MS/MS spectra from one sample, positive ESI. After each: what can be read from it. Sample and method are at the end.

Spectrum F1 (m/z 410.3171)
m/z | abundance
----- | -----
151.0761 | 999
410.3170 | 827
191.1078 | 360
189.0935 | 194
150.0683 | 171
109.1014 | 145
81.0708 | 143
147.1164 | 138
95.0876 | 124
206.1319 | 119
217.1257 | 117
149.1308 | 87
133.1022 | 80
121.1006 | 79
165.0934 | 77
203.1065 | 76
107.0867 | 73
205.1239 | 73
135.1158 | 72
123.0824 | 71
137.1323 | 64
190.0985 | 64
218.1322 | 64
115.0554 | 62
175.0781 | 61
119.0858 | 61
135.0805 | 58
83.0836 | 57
Fragments with one fitting formula: 147.1164 C11H15+, 137.1323 C10H17+, 133.1022 C10H13+, 121.1006 C9H13+, 119.0858 C9H11+, 109.1014 C8H13+, 81.0708 C6H9+. It comes off at 7.7 min.

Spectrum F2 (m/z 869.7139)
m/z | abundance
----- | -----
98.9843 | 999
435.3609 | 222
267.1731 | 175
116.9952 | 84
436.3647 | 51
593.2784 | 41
Ion formula probably C48H103O8P2+. This ion alone may not settle the call. It comes off at 7.6 min.
Fragment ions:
  98.9843 = H4O4P+

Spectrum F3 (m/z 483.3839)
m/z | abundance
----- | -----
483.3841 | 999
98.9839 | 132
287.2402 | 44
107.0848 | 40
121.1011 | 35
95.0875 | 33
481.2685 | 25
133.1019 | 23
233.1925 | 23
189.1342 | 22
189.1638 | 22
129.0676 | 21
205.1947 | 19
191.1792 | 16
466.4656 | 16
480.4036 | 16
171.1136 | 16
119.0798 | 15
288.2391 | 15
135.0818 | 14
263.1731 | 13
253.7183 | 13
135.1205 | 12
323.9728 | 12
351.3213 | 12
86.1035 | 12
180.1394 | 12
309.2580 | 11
Ion formula probably C32H51O3+. This scan alone may not settle the call. It comes off at 7.8 min.

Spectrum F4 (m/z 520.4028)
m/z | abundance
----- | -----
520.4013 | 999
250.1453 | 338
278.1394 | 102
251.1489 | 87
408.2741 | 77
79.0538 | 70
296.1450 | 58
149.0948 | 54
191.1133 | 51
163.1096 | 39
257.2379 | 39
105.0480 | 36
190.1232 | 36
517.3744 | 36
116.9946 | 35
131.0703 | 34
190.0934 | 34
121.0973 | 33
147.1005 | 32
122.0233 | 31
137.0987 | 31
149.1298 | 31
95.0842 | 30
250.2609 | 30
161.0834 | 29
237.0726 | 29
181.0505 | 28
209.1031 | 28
Ion formula probably C31H54NO5+. This scan alone may not settle the call. It comes off at 7.5 min.
Fragment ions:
  520.4013 = precursor
  408.2741 = C23H38NO5+
  278.1394 = C15H20NO4+
  250.1453 = C14H20NO3+
  190.1232 = C12H16NO+
  181.0505 = C9H9O4+
  147.1005 = C7H15O3+
  131.0703 = C6H11O3+
  122.0233 = C6H4NO2+
  79.0538 = C6H7+

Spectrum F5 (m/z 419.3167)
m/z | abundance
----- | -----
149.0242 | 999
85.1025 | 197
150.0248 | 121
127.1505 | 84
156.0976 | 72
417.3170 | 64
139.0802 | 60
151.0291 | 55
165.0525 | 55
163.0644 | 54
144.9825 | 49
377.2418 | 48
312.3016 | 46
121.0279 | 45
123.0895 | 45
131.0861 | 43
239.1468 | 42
[M+H]+ of C26H42O4; a weak lead is Diisononyl phthalate, CC(C)CCCCCCOC(=O)c1ccccc1C(=O)OCCCCCCC(C)C or something close to it. It comes off at 7.8 min.
Candidates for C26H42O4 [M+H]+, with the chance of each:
  Diisononyl phthalate, CC(C)CCCCCCOC(=O)c1ccccc1C(=O)OCCCCCCC(C)C (0.41)
  Dinonyl phthalate, CCCCCCCCCOC(=O)c1ccccc1C(=O)OCCCCCCCCC (0.05)
  Bis(3,5,5-trimethylhexyl) phthalate, CC(CCOC(=O)c1ccccc1C(=O)OCCC(C)CC(C)(C)C)CC(C)(C)C (0.04)
  none of these (0.50)
Fragment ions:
  149.0242 = C8H5O3+
  131.0861 = C10H11+
  121.0279 = C7H5O2+

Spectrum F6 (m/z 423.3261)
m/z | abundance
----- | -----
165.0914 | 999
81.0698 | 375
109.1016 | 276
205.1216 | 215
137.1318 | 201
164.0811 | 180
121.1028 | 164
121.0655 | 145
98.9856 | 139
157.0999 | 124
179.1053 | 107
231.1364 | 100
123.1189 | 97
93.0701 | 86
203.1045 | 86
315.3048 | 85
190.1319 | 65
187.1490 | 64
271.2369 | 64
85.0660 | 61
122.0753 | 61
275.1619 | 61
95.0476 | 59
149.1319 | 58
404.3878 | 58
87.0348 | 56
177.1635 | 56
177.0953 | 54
Ion formula probably C29H43O2+. Class: Prenol lipids. It comes off at 8.0 min.
Candidates, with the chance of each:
  Vatiquinone, CC(C)=CCCC(C)=CCCC(C)=CCCC(C)(O)CCC1=C(C)C(=O)C(C)=C(C)C1=O as [M+H-H2O]+ (0.30)
  CC(C)=CCCC(C)=CC=CC(C)=CCCC1(C)CCc2c(C)c(O)c(C)c(C)c2O1 as [M+H]+ (0.05)
  none of these (0.65)
Fragment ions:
  315.3048 = C23H39+
  205.1216 = C13H17O2+
  187.1490 = C14H19+
  177.1635 = C13H21+
  165.0914 = C10H13O2+
  149.1319 = C11H17+
  137.1318 = C10H17+
  121.0655 = C8H9O+
  109.1016 = C8H13+
  93.0701 = C7H9+
  81.0698 = C6H9+

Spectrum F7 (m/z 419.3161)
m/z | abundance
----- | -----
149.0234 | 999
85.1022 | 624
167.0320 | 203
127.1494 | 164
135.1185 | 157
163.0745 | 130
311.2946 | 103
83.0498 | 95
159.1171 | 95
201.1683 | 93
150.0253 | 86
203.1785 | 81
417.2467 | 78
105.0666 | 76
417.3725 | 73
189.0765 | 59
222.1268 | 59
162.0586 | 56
Likely formula C26H42O4 ([M+H]+, ion C26H43O4+). Class: Benzene and substituted derivatives. This scan alone may not settle the call. It comes off at 7.8 min.
Candidates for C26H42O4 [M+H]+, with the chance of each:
  Diisononyl phthalate, CC(C)CCCCCCOC(=O)c1ccccc1C(=O)OCCCCCCC(C)C (0.19)
  Octyl decyl phthalate, CCCCCCCCCCOC(=O)c1ccccc1C(=O)OCCCCCCCC (0.04)
  bis(3,4,4-trimethylhexyl) benzene-1,2-dicarboxylate, CCC(C)(C)C(C)CCOC(=O)c1ccccc1C(=O)OCCC(C)C(C)(C)CC (0.04)
  bis(4,5,5-trimethylhexyl) benzene-1,2-dicarboxylate, CC(CCCOC(=O)c1ccccc1C(=O)OCCCC(C)C(C)(C)C)C(C)(C)C (0.03)
  none of these (0.70)
Fragment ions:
  311.2946 = C20H39O2+
  203.1785 = C15H23+
  163.0745 = C10H11O2+
  159.1171 = C12H15+
  149.0234 = C8H5O3+
  85.1022 = C6H13+
  83.0498 = C5H7O+

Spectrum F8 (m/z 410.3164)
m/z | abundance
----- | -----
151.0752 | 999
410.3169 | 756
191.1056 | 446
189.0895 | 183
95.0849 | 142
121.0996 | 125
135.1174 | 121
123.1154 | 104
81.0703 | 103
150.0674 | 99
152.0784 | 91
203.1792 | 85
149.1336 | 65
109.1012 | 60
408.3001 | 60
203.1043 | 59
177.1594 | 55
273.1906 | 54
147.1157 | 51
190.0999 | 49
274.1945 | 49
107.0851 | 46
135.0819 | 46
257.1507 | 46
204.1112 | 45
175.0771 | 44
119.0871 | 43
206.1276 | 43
Fragments with one fitting formula: 135.1174 C10H15+, 109.1012 C8H13+, 95.0849 C7H11+, 81.0703 C6H9+. It comes off at 7.7 min.

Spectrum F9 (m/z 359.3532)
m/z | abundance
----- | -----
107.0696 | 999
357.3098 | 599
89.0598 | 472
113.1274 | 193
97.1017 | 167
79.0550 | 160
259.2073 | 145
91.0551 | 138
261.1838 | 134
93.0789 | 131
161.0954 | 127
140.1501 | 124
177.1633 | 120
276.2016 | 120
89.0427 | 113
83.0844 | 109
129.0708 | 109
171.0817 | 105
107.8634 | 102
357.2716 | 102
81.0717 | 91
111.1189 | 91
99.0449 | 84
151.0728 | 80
Ion formula probably C22H47O3+. This scan alone may not settle the call. It comes off at 7.5 min.

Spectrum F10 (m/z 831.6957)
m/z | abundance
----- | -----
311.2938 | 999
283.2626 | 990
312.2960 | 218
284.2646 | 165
Ion formula probably C48H95O10+. This ion alone may not settle the call. It comes off at 7.5 min.
Fragment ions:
  311.2938 = C20H39O2+
  283.2626 = C18H35O2+

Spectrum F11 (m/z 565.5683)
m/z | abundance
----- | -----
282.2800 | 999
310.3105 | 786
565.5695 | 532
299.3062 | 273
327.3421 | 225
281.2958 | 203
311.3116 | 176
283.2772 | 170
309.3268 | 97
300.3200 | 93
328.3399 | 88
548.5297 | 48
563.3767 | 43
Likely N-[2-(hexadecanoylamino)ethyl]octadecanamide, CCCCCCCCCCCCCCCCCC(=O)NCCNC(=O)CCCCCCCCCCCCCCC or a close isomer (C36H72N2O2, [M+H]+). It comes off at 7.8 min.
Candidates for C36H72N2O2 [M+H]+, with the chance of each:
  N-[2-(hexadecanoylamino)ethyl]octadecanamide, CCCCCCCCCCCCCCCCCC(=O)NCCNC(=O)CCCCCCCCCCCCCCC (0.71)
  none of these (0.29)
Fragment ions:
  565.5695 = precursor
  310.3105 = C20H40NO+
  309.3268 = C20H41N2+
  299.3062 = C18H39N2O+
  282.2800 = C18H36NO+
  281.2958 = C18H37N2+

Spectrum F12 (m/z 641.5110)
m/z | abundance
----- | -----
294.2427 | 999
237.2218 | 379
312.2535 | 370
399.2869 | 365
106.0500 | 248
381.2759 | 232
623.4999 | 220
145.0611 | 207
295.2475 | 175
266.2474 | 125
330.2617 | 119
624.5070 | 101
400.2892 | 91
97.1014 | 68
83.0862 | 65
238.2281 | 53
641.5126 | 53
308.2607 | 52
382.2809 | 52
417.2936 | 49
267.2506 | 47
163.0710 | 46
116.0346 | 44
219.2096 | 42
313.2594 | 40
Likely formula C36H68N2O7 ([M+H]+, ion C36H69N2O7+). Class: Carboxylic acids and derivatives. It comes off at 7.8 min.
Candidates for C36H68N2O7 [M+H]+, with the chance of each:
  Topostin D (D640), CCCCCCCCCCCCCC(CC(=O)NCC(=O)NC(CO)C(=O)O)OC(=O)CCCCCCCCCCCC(C)C (0.14)
  CC(C)CCCCCCCCCCCC(=O)OC(CCCCCCCCCCC(C)C)CC(=O)NCC(=O)NC(CO)C(=O)O (0.14)
  NAGlySer 15:0/16:0, CCCCCCCCCCCCCCC(=O)OC(CCCCCCCC)CCCCCCC(=O)NCC(=O)NC(CO)C(=O)O (0.04)
  none of these (0.68)
Fragment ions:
  641.5126 = precursor
  624.5070 = C36H68N2O6+•
  623.4999 = C36H67N2O6+
  417.2936 = C21H41N2O6+
  399.2869 = C21H39N2O5+
  381.2759 = C21H37N2O4+
  312.2535 = C18H34NO3+
  294.2427 = C18H32NO2+
  266.2474 = C17H32NO+
  237.2218 = C16H29O+
  219.2096 = C16H27+
  163.0710 = C5H11N2O4+
  145.0611 = C5H9N2O3+
  116.0346 = C4H6NO3+
  106.0500 = C3H8NO3+
  97.1014 = C7H13+
  83.0862 = C6H11+

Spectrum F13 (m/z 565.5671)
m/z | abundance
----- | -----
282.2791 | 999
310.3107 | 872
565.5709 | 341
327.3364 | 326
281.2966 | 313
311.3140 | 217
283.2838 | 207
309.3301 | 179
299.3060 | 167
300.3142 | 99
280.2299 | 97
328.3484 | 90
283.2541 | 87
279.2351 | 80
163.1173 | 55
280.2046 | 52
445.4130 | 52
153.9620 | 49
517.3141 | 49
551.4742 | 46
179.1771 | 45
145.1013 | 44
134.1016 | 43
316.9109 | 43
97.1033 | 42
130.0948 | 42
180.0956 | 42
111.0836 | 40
Likely N-[2-(hexadecanoylamino)ethyl]octadecanamide, CCCCCCCCCCCCCCCCCC(=O)NCCNC(=O)CCCCCCCCCCCCCCC or a close isomer (C36H72N2O2, [M+H]+). It comes off at 7.9 min.
Candidates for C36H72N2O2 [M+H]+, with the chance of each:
  N-[2-(hexadecanoylamino)ethyl]octadecanamide, CCCCCCCCCCCCCCCCCC(=O)NCCNC(=O)CCCCCCCCCCCCCCC (0.70)
  none of these (0.30)
Fragment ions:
  565.5709 = precursor
  327.3364 = C20H43N2O+
  310.3107 = C20H40NO+
  299.3060 = C18H39N2O+
  282.2791 = C18H36NO+
  281.2966 = C18H37N2+
  145.1013 = C11H13+

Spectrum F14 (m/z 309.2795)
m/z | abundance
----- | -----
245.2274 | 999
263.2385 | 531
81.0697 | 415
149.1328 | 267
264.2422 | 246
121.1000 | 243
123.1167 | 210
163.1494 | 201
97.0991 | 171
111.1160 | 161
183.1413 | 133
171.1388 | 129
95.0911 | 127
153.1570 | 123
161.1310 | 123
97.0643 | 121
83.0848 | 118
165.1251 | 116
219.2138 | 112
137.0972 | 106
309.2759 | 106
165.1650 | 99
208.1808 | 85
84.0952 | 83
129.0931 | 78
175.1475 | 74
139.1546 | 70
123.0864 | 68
Likely formula C20H36O2 ([M+H]+, ion C20H37O2+). Class: Fatty Acyls. It comes off at 7.5 min.
Fragment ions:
  309.2759 = precursor
  263.2385 = C18H31O+
  245.2274 = C18H29+
  171.1388 = C10H19O2+
  149.1328 = C11H17+
  123.1167 = C9H15+
  111.1160 = C8H15+
  97.0643 = C6H9O+
  83.0848 = C6H11+
  81.0697 = C6H9+

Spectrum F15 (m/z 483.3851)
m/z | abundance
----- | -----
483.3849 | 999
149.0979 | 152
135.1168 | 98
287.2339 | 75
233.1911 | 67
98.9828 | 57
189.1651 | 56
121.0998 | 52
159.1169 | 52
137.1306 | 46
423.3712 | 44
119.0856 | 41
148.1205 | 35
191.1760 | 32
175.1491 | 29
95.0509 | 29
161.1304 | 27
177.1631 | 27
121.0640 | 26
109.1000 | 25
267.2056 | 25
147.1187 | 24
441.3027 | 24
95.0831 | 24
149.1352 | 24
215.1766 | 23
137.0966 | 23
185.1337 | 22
Ion formula probably C32H51O3+. It comes off at 7.8 min.

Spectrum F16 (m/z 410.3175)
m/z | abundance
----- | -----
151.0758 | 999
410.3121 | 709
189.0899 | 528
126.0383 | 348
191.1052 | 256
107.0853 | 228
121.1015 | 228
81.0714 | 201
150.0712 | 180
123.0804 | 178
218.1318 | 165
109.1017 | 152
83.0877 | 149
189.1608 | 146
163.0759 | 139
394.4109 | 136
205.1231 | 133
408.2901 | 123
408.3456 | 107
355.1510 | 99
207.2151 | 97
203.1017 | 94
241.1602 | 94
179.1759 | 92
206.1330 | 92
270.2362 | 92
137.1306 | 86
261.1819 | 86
Fragments with one fitting formula: 121.1015 C9H13+, 109.1017 C8H13+, 107.0853 C8H11+. It comes off at 7.7 min.

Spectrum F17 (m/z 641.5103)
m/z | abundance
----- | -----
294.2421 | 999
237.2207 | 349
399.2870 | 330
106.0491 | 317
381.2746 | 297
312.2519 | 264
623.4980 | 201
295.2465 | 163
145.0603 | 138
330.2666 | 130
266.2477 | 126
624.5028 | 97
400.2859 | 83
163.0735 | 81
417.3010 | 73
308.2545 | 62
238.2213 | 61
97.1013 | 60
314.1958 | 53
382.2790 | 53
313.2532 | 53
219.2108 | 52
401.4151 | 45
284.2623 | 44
Likely formula C36H68N2O7 ([M+H]+, ion C36H69N2O7+). Class: Carboxylic acids and derivatives. It comes off at 7.8 min.
Candidates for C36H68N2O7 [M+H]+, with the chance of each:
  Topostin D (D640), CCCCCCCCCCCCCC(CC(=O)NCC(=O)NC(CO)C(=O)O)OC(=O)CCCCCCCCCCCC(C)C (0.14)
  CC(C)CCCCCCCCCCCC(=O)OC(CCCCCCCCCCC(C)C)CC(=O)NCC(=O)NC(CO)C(=O)O (0.14)
  NAGlySer 15:0/16:0, CCCCCCCCCCCCCCC(=O)OC(CCCCCCCC)CCCCCCC(=O)NCC(=O)NC(CO)C(=O)O (0.04)
  none of these (0.68)
Fragment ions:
  623.4980 = C36H67N2O6+
  401.4151 = C29H53+
  399.2870 = C21H39N2O5+
  381.2746 = C21H37N2O4+
  330.2666 = C21H34N2O+•
  314.1958 = C16H28NO5+
  312.2519 = C18H34NO3+
  294.2421 = C18H32NO2+
  266.2477 = C17H32NO+
  237.2207 = C16H29O+
  219.2108 = C16H27+
  145.0603 = C5H9N2O3+
  106.0491 = C3H8NO3+
  97.1013 = C7H13+

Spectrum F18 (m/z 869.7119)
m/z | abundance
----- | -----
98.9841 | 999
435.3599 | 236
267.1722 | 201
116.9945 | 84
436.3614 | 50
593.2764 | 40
Ion formula probably C48H103O8P2+. This ion alone may not settle the call. It comes off at 7.6 min.
Fragment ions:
  267.1722 = C12H28O4P+
  98.9841 = H4O4P+

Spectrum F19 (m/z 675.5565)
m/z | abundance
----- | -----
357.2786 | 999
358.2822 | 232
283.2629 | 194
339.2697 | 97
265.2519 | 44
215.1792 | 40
Likely formula C42H74O6 ([M+H]+, ion C42H75O6+). Class: Steroids and steroid derivatives. It comes off at 7.7 min.
Candidates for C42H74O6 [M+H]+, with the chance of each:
  CCCCCCC(O)CCCCCCCCCCC(=O)OC1CCC2(C)C(CCC3C2CC(O)C2(C)C(C(C)CCC(=O)O)CCC32)C1 (in silico) (0.08)
  CCCCCCC(O)CCCCCCCCCCC(=O)OC1CCC2(C)C(C1)CC(O)C1C2CCC2(C)C(C(C)CCC(=O)O)CCC12 (in silico) (0.06)
  none of these (0.86)
Fragment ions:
  357.2786 = C24H37O2+
  339.2697 = C24H35O+
  283.2629 = C18H35O2+
  265.2519 = C18H33O+
  215.1792 = C16H23+

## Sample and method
Species: Homo sapiens
Instrument: maXis
Extract: 90% ethanol
Method: RP C18 LC-MS/MS positive, maXis qTOF
Material: feces (swab extract)
Study: AMG 500 antibiotics 09222016
